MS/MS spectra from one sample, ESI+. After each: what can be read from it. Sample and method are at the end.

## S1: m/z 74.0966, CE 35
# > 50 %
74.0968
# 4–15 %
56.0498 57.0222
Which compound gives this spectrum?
Composition C4H12N+; not identified further. A better scan would help confirm this. tR 18.7 min.

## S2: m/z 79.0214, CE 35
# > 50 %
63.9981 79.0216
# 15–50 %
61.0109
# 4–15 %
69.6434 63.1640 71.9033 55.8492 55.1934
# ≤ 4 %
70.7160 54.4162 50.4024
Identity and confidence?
Likely formula C2H6OS ([M+H]+, ion C2H7OS+). tR 18.7 min.
Fragment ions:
61.0109: C2H5S+ loss of H2O
79.0216: precursor
Chance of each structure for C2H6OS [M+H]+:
0.40 Dimethyl sulfoxide, C[S+](C)[O-]
0.10 2-Mercaptoethanol, OCCS
0.03 1-sulfanylethanol, CC(O)S
0.47 other

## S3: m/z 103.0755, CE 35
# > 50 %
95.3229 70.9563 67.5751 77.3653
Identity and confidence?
Composition C5H11O2+; not identified further. A better scan would help confirm this. Much of the strong signal is not assigned to this ion. tR 18.7 min.

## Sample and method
Species: Vibrio cholerae
Instrument: Thermo Fusion Orbitrap
Sample metadata: method: hilic pos; genotype: wild type; material: bacterial cells; strain: N16961 background; sample source: Bacterial origin
Project: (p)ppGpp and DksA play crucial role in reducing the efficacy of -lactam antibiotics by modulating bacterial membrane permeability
